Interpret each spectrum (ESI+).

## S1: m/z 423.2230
84.044 [255] C4H6NO+
84.080 [204] C5H10N+
86.096 [999] C5H12N+
101.070 [154] C4H9N2O+
110.070 [607] C5H8N3+
120.080 [343]
129.101 [198] C6H13N2O+
130.048 [373] C5H8NO3+
131.116 [830] C6H15N2O+
136.075 [697] C8H10NO+
147.075 [297] C5H11N2O3+
165.053 [297]
166.058 [130]
182.080 [661] C9H12NO3+
208.096 [473] C11H14NO3+
217.132 [364] C13H17N2O+
218.114 [131]
221.138 [157]
225.121 [204] C11H17N2O3+
235.119 [157]
242.150 [161] C11H20N3O3+
245.128 [138] C14H17N2O2+
247.106 [473] C13H15N2O3+
251.148 [137]
292.128 [866] C14H18N3O4+
293.113 [450] C14H17N2O5+
361.235 [135]
379.245 [220]
Interpretation: Tentatively Leu-Gln-Tyr, CC(C)CC(N)C(=O)NC(CCC(N)=O)C(=O)NC(Cc1ccc(O)cc1)C(=O)O or a related isomer (C20H30N4O6, [M+H]+). Likely class: Polypeptides. Estimated probability 0.52. Observed at 2.6 min.
Chance of each structure for C20H30N4O6 [M+H]+: Leu-Gln-Tyr, CC(C)CC(N)C(=O)NC(CCC(N)=O)C(=O)NC(Cc1ccc(O)cc1)C(=O)O (0.41); Ile-Gln-Tyr, CCC(C)C(N)C(=O)NC(CCC(N)=O)C(=O)NC(Cc1ccc(O)cc1)C(=O)O (0.16); something else (0.43)

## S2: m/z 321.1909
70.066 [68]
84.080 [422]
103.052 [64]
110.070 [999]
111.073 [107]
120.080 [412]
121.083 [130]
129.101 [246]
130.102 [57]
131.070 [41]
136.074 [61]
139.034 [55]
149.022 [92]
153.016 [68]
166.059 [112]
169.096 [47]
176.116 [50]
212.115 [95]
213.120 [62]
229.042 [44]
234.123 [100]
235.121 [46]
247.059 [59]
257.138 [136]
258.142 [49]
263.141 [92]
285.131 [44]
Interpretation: Fragments with one fitting formula: 84.080 C5H10N+, 70.066 C4H8N+. Possible markers: 84.080 (lysine or pipecolate immonium). Observed at 2.6 min.

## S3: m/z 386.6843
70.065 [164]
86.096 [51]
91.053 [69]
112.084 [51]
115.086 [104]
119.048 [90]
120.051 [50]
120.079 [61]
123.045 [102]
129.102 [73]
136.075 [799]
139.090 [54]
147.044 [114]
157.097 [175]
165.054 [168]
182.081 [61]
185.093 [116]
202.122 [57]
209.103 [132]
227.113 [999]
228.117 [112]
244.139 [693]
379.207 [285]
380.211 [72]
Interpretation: Fragments with one fitting formula: 115.086 C5H11N2O+, 86.096 C5H12N+, 70.065 C4H8N+. Possible markers: 70.065 (proline immonium). Observed at 2.6 min.

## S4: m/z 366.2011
86.096 [826] C5H12N+
87.098 [42]
110.070 [42] C5H8N3+
119.047 [78]
123.042 [96]
136.074 [944] C8H10NO+
137.078 [61]
147.043 [91] C9H7O2+
157.133 [518] C8H17N2O+
165.053 [629] C9H9O3+
166.057 [59]
182.080 [999] C9H12NO3+
183.083 [73]
185.127 [86] C9H17N2O2+
207.110 [105]
253.119 [236] C12H17N2O4+
Interpretation: C18H28N3O5+; most likely C18H27N3O5 as [M+H]+. No structure assigned. Likely class: Polypeptides. Estimated probability 1.00. Observed at 2.6 min.
Chance of each structure for C18H27N3O5 [M+H]+: Ile-Ala-Tyr, CCC(C)C(N)C(=O)NC(C)C(=O)NC(Cc1ccc(O)cc1)C(=O)O (0.07); Leu-Ala-Tyr, CC(C)CC(N)C(=O)NC(C)C(=O)NC(Cc1ccc(O)cc1)C(=O)O (0.06); something else (0.87)

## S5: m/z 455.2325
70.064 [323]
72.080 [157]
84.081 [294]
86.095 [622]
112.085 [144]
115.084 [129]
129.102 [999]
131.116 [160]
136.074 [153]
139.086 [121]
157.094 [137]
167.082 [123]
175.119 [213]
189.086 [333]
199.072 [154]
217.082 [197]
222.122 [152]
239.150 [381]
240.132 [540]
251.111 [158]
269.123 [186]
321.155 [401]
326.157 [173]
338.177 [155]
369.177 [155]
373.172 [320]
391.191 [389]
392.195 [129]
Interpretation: Fragments with one fitting formula: 86.095 C5H12N+, 84.081 C5H10N+, 72.080 C4H10N+, 70.064 C4H8N+. Possible markers: 86.095 (leucine or isoleucine immonium), 84.081 (lysine or pipecolate immonium), 70.064 (proline immonium). Observed at 2.6 min.

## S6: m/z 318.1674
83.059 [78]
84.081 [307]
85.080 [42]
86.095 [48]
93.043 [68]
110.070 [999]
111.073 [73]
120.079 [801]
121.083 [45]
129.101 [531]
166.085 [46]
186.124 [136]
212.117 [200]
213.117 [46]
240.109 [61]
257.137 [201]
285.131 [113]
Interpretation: Neutral losses: C5H8O4 to 186.124. Fragments with one fitting formula: 84.081 C5H10N+. Possible markers: 84.081 (lysine or pipecolate immonium). Observed at 2.6 min.

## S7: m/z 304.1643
72.079 [82] C4H10N+
86.096 [61] C5H12N+
129.102 [48] C6H13N2O+
130.062 [59]
132.080 [95] C9H10N+
142.064 [65] C10H8N+
144.078 [186]
146.059 [346] C9H8NO+
147.064 [57]
159.090 [347] C10H11N2+
170.058 [61]
188.070 [999] C11H10NO2+
189.073 [81]
205.096 [91] C11H13N2O2+ loss of C5H9NO
Interpretation: Tentatively Val-trp, CC(C)C(N)C(=O)NC(Cc1c[nH]c2ccccc12)C(=O)O or a related isomer (C16H21N3O3, [M+H]+). Estimated probability 0.63. Observed at 2.6 min.
Chance of each structure for C16H21N3O3 [M+H]+: Val-trp, CC(C)C(N)C(=O)NC(Cc1c[nH]c2ccccc12)C(=O)O (0.63); 2-(2-aminopentanoylamino)-3-(1H-indol-3-yl)propanoic acid, CCCC(N)C(=O)NC(Cc1c[nH]c2ccccc12)C(=O)O (0.07); tryptophylvaline, CC(C)C(NC(=O)C(N)Cc1c[nH]c2ccccc12)C(=O)O (0.04); something else (0.26)

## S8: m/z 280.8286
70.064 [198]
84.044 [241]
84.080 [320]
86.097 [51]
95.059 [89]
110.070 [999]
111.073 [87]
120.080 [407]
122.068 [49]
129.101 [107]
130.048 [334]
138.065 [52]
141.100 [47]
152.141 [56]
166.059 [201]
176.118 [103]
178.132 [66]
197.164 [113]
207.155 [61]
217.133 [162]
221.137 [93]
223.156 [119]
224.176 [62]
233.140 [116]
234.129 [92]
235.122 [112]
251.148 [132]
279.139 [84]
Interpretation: Fragments with one fitting formula: 70.064 C4H8N+. Possible markers: 70.064 (proline immonium). Observed at 2.5 min.

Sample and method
Organism or sample type: Mus musculus
MS platform: impact
Method: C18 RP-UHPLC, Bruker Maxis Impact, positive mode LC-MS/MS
Keywords: GNPS, Metabolomics, mus musculus
